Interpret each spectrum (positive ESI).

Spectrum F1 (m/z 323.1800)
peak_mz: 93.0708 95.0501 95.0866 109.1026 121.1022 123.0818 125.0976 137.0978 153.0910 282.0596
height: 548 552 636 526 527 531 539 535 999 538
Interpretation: Candidate ion formulas, none certain: C13H27N2O7+ 0.09. Low-mass fragments fit 121.1022 C9H13+, 95.0866 C7H11+, 95.0501 C6H7O+, 93.0708 C7H9+. Observed at 239 s.

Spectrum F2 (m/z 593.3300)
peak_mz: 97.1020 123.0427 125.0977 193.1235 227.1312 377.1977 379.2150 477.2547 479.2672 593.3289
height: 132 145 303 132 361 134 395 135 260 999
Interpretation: Best ion formula, uncertain: C33H45N4O6+. This scan alone may not settle the call. (p = 0.67). Observed at 235 s.
Candidates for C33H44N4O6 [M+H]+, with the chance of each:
- Urobilinogen, CCC1=C(C)C(Cc2[nH]c(Cc3[nH]c(CC4NC(=O)C(C)=C4CC)c(C)c3CCC(=O)O)c(CCC(=O)O)c2C)NC1=O: 0.30
- something else: 0.70
Peaks:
- 97.1020: C7H13+
- 123.0427: C5H5N3O+•
- 193.1235: C12H17O2+
- 227.1312: C15H17NO+•
- 379.2150: C22H27N4O2+
- 477.2547: C32H33N2O2+
- 593.3289: C33H45N4O6+ precursor

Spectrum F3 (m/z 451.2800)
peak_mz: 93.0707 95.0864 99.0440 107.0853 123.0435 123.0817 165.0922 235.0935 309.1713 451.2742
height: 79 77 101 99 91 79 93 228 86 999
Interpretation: Candidate ion formulas, none certain: C24H39N2O6+ 0.67. Under C24H39N2O6+: fragments: 309.1713 C17H25O5+, 235.0935 C8H15N2O6+, 165.0922 C10H13O2+, 123.0817 C8H11O+, 123.0435 C7H7O2+, 107.0853 C8H11+, 99.0440 C5H7O2+, 95.0864 C7H11+, 93.0707 C7H9+. Observed at 228 s.

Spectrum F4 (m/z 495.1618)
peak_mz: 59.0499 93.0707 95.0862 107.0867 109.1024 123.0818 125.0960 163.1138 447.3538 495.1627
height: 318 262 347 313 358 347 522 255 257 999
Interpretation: Low-mass fragments fit 109.1024 C8H13+, 107.0867 C8H11+, 95.0862 C7H11+, 93.0707 C7H9+, 59.0499 C3H7O+. Observed at 235 s.

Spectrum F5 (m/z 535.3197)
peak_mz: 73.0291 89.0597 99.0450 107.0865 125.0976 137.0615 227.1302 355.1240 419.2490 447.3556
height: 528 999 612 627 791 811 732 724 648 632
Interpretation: Low-mass fragments fit 107.0865 C8H11+, 99.0450 C5H7O2+, 89.0597 C4H9O2+, 73.0291 C3H5O2+. Observed at 229 s.

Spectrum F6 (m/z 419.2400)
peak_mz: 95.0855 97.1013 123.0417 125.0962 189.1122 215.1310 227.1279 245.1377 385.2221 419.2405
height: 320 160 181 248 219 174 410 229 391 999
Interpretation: Low-mass fragments fit 97.1013 C7H13+, 95.0855 C7H11+. Observed at 236 s.

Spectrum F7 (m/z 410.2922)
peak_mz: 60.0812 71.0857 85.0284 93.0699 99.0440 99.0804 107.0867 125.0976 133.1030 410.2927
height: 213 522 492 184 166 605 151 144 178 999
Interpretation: Tentatively the lipid CAR 16:3;O (C23H39NO5, [M+H]+). (p = 0.60). Observed at 239 s.
Peaks:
- 60.0812: C3H10N+
- 71.0857: C5H11+
- 85.0284: C4H5O2+
- 93.0699: C7H9+
- 99.0440: C5H7O2+
- 99.0804: C6H11O+
- 107.0867: C8H11+
- 410.2927: C23H40NO5+ precursor

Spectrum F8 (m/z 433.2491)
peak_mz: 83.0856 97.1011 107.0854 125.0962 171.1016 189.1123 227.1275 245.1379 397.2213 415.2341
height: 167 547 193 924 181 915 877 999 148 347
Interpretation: Probably not a sample metabolite as such: magnesium adduct ion, MgC18H39N3O5S+. (p = 0.54). Observed at 233 s.

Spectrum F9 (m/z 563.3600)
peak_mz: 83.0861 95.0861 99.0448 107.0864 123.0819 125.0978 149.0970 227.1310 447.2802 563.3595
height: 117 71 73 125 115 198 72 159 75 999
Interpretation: Low-mass fragments fit 149.0970 C10H13O+, 107.0864 C8H11+, 99.0448 C5H7O2+, 95.0861 C7H11+, 83.0861 C6H11+. Observed at 236 s.

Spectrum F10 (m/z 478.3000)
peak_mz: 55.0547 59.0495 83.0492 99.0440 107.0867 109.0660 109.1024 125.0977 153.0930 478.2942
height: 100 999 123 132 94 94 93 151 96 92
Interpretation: Ion C23H44NO9+, likely [M+NH4]+ of C23H40O9; structure open. (p = 0.85). Observed at 235 s.
Peaks:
- 55.0547: C4H7+
- 59.0495: C3H7O+
- 83.0492: C5H7O+
- 99.0440: C5H7O2+
- 107.0867: C8H11+
- 109.0660: C7H9O+

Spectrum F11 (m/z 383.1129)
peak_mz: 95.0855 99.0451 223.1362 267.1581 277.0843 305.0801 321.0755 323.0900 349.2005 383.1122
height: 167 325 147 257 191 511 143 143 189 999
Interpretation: Ion C21H19O7+, likely [M+H]+ of C21H18O7; structure open. (p = 0.74). Observed at 230 s.
Peaks:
- 95.0855: C7H11+
- 99.0451: C5H7O2+
- 277.0843: C18H13O3+
- 305.0801: C19H13O4+
- 321.0755: C19H13O5+
- 323.0900: C19H15O5+
- 383.1122: C21H19O7+ precursor

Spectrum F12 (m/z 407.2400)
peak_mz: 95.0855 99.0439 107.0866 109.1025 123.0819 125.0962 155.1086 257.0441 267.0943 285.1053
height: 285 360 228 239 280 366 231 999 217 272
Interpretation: Low-mass fragments fit 107.0866 C8H11+, 95.0855 C7H11+. Observed at 237 s.

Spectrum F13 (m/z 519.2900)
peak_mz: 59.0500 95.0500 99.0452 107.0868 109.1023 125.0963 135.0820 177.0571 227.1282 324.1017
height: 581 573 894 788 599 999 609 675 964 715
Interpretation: Low-mass fragments fit 109.1023 C8H13+, 107.0868 C8H11+, 99.0452 C5H7O2+, 95.0500 C6H7O+, 59.0500 C3H7O+. Observed at 239 s.

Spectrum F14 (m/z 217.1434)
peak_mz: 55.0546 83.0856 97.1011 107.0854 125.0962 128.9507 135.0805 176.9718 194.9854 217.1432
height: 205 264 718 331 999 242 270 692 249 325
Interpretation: [M+H]+ of C11H20O4; best candidate, uncertain: azelaic acid monoethyl ester, CCOC(=O)CCCCCCCC(=O)O. (p = 0.51). Observed at 232 s.
Candidates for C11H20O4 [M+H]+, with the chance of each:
- azelaic acid monoethyl ester, CCOC(=O)CCCCCCCC(=O)O: 0.51
- Undecanedioic acid, O=C(O)CCCCCCCCCC(=O)O: 0.03
- something else: 0.46
Peaks:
- 55.0546: C4H7+
- 83.0856: C6H11+
- 97.1011: C7H13+
- 107.0854: C8H11+
- 125.0962: C8H13O+
- 135.0805: C9H11O+
- 217.1432: C11H21O4+ precursor

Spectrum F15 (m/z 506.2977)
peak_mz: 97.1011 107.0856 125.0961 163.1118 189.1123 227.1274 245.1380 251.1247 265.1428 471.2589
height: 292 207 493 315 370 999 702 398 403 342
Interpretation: Best ion formula, uncertain: C24H44NO10+. (p = 0.81). Observed at 231 s.
Peaks:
- 97.1011: C7H13+
- 107.0856: C8H11+
- 125.0961: C8H13O+
- 163.1118: C11H15O+
- 189.1123: C9H17O4+
- 227.1274: C12H19O4+
- 245.1380: C12H21O5+
- 265.1428: C15H21O4+
- 471.2589: C24H39O9+

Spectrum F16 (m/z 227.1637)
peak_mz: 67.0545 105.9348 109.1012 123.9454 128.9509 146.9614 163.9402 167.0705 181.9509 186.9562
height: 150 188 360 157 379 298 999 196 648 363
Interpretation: Best ion formula, uncertain: C13H23O3+. Much of the strong signal is not assigned to this ion. Observed at 229 s.

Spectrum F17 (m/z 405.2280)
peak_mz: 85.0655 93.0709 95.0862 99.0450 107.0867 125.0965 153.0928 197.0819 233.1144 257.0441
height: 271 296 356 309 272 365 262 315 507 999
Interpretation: Low-mass fragments fit 107.0867 C8H11+, 99.0450 C5H7O2+, 95.0862 C7H11+, 93.0709 C7H9+, 85.0655 C5H9O+. Observed at 234 s.

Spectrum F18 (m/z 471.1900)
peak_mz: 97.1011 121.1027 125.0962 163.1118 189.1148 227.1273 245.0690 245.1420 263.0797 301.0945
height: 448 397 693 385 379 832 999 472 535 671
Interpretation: Low-mass fragments fit 97.1011 C7H13+. Observed at 236 s.

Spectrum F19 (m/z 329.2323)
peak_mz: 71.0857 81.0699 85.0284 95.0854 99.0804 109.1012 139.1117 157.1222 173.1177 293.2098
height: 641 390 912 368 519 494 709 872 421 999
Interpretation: Ion C18H33O5+, likely [M+H]+ of C18H32O5; structure open. (p = 0.82). Observed at 239 s.
Peaks:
- 71.0857: C5H11+
- 81.0699: C6H9+
- 85.0284: C4H5O2+
- 95.0854: C7H11+
- 99.0804: C6H11O+
- 109.1012: C8H13+
- 139.1117: C9H15O+
- 157.1222: C9H17O2+
- 173.1177: C9H17O3+
- 293.2098: C18H29O3+

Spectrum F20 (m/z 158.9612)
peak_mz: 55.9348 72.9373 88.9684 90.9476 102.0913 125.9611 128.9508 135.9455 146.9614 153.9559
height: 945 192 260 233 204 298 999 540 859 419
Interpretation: Likely inorganic or metal-containing ion. (p = 0.80). Observed at 235 s.

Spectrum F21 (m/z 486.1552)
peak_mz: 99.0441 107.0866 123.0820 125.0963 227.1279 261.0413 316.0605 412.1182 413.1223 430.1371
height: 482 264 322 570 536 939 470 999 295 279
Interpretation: Low-mass fragments fit 107.0866 C8H11+. Observed at 236 s.

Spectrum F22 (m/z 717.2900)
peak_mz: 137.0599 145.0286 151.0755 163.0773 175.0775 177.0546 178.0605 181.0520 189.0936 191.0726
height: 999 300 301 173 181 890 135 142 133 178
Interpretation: Ion C40H45O12+, likely [M+H]+ of C40H44O12; structure open. (p = 0.88). Observed at 233 s.
Peaks:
- 137.0599: C8H9O2+
- 145.0286: C9H5O2+
- 151.0755: C9H11O2+
- 177.0546: C10H9O3+

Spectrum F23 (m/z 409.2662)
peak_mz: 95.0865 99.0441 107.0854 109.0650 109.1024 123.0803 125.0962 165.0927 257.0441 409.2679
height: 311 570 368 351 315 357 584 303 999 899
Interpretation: Low-mass fragments fit 109.1024 C8H13+, 107.0854 C8H11+, 95.0865 C7H11+. Observed at 229 s.

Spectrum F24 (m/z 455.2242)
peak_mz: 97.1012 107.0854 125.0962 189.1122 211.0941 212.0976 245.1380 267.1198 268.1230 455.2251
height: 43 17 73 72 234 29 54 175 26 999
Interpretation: Best ion formula, uncertain: C21H36NaO9+. Observed at 231 s.
Peaks:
- 97.1012: C7H13+
- 107.0854: C8H11+
- 125.0962: C8H13O+
- 189.1122: C9H17O4+
- 211.0941: C9H16NaO4+
- 245.1380: C12H21O5+
- 267.1198: C12H20NaO5+
- 455.2251: C21H36NaO9+ precursor

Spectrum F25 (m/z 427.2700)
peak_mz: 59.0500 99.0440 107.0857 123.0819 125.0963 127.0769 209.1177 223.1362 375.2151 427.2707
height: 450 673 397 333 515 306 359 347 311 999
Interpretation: Low-mass fragments fit 107.0857 C8H11+, 59.0500 C3H7O+. Observed at 231 s.

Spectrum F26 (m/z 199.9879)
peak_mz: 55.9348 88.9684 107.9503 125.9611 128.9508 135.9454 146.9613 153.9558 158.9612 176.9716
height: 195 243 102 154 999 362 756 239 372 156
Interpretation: Likely inorganic or metal-containing ion. (p = 0.80). Observed at 236 s.

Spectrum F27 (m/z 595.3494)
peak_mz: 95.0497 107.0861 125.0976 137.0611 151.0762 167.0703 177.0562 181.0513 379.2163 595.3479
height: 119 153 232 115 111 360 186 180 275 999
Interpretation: Low-mass fragments fit 107.0861 C8H11+, 95.0497 C6H7O+. Observed at 230 s.

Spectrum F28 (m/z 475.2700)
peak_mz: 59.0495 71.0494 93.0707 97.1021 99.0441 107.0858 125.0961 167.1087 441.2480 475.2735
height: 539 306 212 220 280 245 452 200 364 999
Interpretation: Low-mass fragments fit 107.0858 C8H11+, 97.1021 C7H13+, 93.0707 C7H9+, 59.0495 C3H7O+. Observed at 239 s.

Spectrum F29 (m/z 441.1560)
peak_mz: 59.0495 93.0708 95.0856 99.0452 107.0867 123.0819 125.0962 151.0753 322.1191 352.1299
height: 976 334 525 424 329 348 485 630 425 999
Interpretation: Low-mass fragments fit 107.0867 C8H11+, 99.0452 C5H7O2+, 95.0856 C7H11+, 93.0708 C7H9+, 59.0495 C3H7O+. Observed at 236 s.

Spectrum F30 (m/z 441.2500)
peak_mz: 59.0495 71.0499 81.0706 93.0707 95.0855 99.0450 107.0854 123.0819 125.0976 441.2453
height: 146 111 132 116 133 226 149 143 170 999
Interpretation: Best ion formula, uncertain: C23H37O8+. May be an in-source fragment. (p = 0.63). Observed at 240 s.
Peaks:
- 59.0495: C3H7O+
- 71.0499: C4H7O+
- 81.0706: C6H9+
- 93.0707: C7H9+
- 95.0855: C7H11+
- 99.0450: C5H7O2+
- 107.0854: C8H11+
- 441.2453: C23H37O8+ precursor

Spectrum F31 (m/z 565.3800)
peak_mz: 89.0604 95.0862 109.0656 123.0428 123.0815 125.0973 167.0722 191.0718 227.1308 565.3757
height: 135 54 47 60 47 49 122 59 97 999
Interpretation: Low-mass fragments fit 125.0973 C8H13O+, 123.0815 C8H11O+, 109.0656 C7H9O+, 95.0862 C7H11+, 89.0604 C4H9O2+. Observed at 229 s.

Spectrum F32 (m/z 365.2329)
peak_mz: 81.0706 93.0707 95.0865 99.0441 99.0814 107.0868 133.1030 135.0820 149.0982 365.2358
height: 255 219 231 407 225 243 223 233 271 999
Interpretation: Low-mass fragments fit 107.0868 C8H11+, 99.0814 C6H11O+, 95.0865 C7H11+, 93.0707 C7H9+, 81.0706 C6H9+. Observed at 234 s.

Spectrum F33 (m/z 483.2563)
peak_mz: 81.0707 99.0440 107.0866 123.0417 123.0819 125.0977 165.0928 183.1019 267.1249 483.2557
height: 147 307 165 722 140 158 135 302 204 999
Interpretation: Best ion formula, uncertain: C23H40NaO9+. Another ion of the same compound would help confirm this. (p = 0.71). Observed at 228 s.
Peaks:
- 81.0707: C6H9+
- 99.0440: C5H7O2+
- 107.0866: C8H11+
- 123.0417: C5H8NaO2+
- 183.1019: C10H15O3+
- 483.2557: C23H40NaO9+ precursor

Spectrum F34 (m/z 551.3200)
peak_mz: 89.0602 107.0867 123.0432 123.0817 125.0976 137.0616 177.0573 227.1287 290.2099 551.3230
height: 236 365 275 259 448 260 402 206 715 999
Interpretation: Best ion formula, uncertain: C30H47O9+. Another ion of the same compound would help confirm this. (p = 0.54). Observed at 238 s.
Peaks:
- 89.0602: C4H9O2+
- 107.0867: C8H11+
- 123.0432: C7H7O2+
- 227.1287: C12H19O4+
- 551.3230: C30H47O9+ precursor

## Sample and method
Organism: Homo sapiens
MS platform: Q Exactive
Study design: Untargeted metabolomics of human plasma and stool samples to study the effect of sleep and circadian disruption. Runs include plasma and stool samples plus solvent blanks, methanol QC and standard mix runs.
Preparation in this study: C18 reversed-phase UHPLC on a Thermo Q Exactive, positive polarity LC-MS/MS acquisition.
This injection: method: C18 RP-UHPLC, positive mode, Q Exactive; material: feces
Data set: ONR HumanStudy
Repository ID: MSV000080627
